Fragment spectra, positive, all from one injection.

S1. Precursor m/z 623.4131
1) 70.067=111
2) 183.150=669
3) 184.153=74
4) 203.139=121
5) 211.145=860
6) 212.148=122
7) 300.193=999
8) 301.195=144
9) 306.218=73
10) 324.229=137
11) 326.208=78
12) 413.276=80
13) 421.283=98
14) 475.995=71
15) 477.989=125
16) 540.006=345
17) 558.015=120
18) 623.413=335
Likely formula C31H54N6O7 ([M+H]+, ion C31H55N6O7+). RT 3.3 min.

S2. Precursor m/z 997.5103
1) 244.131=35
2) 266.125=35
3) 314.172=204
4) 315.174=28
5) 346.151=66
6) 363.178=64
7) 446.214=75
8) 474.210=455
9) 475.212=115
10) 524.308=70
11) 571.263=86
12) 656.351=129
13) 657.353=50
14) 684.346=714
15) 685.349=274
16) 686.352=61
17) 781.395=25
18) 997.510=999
Likely formula C46H68N12O13 ([M+H]+, ion C46H69N12O13+). RT 2.7 min.
Chance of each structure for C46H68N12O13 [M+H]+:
- CC(C)CC(NC(=O)C1CCCN1C(=O)C(CCC(N)=O)NC(=O)C(Cc1cnc[nH]1)NC(=O)C1CCCN1C(=O)C1CCC(=O)N1)C(=O)N1CCCC1C(=O)N1CCCC1C(=O)NC(C(=O)O)C(C)O (in silico) 8%
- CCC(C)C(NC(=O)C1CCCN1C(=O)C(CCC(N)=O)NC(=O)C(Cc1cnc[nH]1)NC(=O)C1CCCN1C(=O)C1CCC(=O)N1)C(=O)N1CCCC1C(=O)N1CCCC1C(=O)NC(C(=O)O)C(C)O (in silico) 3%
- none of these 89%

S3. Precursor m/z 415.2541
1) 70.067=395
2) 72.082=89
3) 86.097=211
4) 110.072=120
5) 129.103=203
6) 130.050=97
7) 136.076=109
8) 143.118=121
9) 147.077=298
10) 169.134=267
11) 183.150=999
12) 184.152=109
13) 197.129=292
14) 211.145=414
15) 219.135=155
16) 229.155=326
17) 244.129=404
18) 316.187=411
Likely formula C19H34N4O6 ([M+H]+, ion C19H35N4O6+). Likely class: Polypeptides. RT 2.3 min.

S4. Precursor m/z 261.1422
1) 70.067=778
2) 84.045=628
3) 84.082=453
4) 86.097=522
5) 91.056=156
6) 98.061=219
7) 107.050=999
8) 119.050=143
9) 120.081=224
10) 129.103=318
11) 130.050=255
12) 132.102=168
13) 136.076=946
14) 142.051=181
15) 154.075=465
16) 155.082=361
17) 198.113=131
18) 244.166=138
Small ions: 86.097 C5H12N+, 84.082 C5H10N+, 70.067 C4H8N+. No confident formula. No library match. RT 1.5 min.

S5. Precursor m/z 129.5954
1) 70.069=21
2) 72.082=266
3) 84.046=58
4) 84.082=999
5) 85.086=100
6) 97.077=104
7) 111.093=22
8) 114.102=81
No confident formula. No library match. RT 0.2 min.

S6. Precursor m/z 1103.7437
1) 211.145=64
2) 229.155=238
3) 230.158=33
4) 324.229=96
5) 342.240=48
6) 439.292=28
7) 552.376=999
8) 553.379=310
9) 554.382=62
Ion formula C56H99N10O12+; adduct and structure open. Much of the strong signal is not assigned to this ion. RT 3.4 min.

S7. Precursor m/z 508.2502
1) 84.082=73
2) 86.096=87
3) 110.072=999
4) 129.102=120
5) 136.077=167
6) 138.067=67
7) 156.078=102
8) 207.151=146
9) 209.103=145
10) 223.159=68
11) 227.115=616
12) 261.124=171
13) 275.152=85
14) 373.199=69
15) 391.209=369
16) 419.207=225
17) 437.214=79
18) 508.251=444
Small ions: 86.096 C5H12N+, 84.082 C5H10N+. No confident formula. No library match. RT 2.1 min.

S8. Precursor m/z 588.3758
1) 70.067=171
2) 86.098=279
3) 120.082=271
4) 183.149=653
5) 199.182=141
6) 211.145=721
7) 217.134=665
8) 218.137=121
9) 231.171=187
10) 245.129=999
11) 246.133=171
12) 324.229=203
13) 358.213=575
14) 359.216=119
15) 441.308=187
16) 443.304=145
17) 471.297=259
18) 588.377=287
[M+H]+ of C31H49N5O6; a weak lead is CCC(C)C(NC(=O)C1CCCN1C(=O)C(N)Cc1ccccc1)C(=O)NC(CC(C)C)C(=O)NC(C(=O)O)C(C)C or something close to it. Likely class: Polypeptides. RT 3.4 min.
Chance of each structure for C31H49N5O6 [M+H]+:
- CCC(C)C(NC(=O)C(NC(=O)C1CCCN1C(=O)C(N)Cc1ccccc1)C(C)CC)C(=O)NC(C(=O)O)C(C)C 15%
- CCC(C)C(NC(=O)C1CCCN1C(=O)C(N)Cc1ccccc1)C(=O)NC(CC(C)C)C(=O)NC(C(=O)O)C(C)C 4%
- none of these 81%

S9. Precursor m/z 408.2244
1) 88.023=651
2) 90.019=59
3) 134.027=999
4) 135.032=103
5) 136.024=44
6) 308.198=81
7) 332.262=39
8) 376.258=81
Formula candidates: C19H38NO4S2+ (score 0.16, explains 77%). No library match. RT 5.0 min.

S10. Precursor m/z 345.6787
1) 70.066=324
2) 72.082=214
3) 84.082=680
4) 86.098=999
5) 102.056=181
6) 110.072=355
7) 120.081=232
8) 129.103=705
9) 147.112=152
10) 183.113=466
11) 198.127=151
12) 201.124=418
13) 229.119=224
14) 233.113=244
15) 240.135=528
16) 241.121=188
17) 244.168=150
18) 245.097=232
Small ions: 86.098 C5H12N+, 84.082 C5H10N+, 70.066 C4H8N+. No confident formula. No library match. RT 2.0 min.

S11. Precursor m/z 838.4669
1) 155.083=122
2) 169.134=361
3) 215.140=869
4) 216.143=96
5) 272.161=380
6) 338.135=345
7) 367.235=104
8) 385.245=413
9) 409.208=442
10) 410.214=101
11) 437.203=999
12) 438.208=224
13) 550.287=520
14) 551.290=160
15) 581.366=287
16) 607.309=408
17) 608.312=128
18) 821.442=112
Neutral losses: NH3 to 821.442. Best ion formula, uncertain: C38H64N9O12+. Another ion of the same compound would help confirm this. RT 3.2 min.

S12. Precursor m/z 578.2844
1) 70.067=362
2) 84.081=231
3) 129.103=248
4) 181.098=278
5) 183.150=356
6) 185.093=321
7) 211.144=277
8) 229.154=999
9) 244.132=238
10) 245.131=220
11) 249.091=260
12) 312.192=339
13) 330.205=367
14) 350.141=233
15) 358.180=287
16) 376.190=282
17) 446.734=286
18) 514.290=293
Small ions: 129.103 C6H13N2O+, 84.081 C5H10N+. No confident formula. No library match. RT 2.1 min.

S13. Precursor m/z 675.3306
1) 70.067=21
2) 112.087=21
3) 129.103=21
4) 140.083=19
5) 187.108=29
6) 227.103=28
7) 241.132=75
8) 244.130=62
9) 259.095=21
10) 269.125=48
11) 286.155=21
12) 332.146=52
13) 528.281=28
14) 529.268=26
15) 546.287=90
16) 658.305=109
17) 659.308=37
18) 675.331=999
Neutral losses: NH3 to 658.305, C5H7NO3 to 546.287. Likely formula C27H46N8O12 ([M+H]+, ion C27H47N8O12+). RT 0.7 min.
Chance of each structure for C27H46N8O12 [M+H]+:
- CC(C)CC(NC(=O)C(CCC(=O)O)NC(=O)C(N)CCCN=C(N)N)C(=O)NC(CCC(=O)O)C(=O)NC(CCC(=O)O)C(=O)O 16%
- CCC(C)C(NC(=O)C(CCC(=O)O)NC(=O)C(N)CCCNC(=N)N)C(=O)NC(CCC(=O)O)C(=O)NC(CCC(=O)O)C(=O)O (in silico) 5%
- none of these 79%

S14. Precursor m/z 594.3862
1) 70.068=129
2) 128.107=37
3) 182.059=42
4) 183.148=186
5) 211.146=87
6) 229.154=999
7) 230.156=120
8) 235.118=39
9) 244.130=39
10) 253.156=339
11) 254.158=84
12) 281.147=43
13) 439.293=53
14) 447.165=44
Likely formula C30H51N5O7 ([M+H]+, ion C30H52N5O7+). RT 3.9 min.

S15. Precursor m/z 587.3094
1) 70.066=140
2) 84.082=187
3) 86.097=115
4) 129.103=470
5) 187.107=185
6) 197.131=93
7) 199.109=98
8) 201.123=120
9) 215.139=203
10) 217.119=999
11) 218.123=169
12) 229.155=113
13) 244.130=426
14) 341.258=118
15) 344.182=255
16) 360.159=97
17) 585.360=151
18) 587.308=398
Small ions: 86.097 C5H12N+, 84.082 C5H10N+, 70.066 C4H8N+. No confident formula. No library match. RT 2.3 min.

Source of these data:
Organism or sample type: Escherichia coli
MS platform: impact HD
Sample: genotype: carries pCap05 vector with Akkermansia BGC; extract: methanol-water (4:1); strain: BL21
Study: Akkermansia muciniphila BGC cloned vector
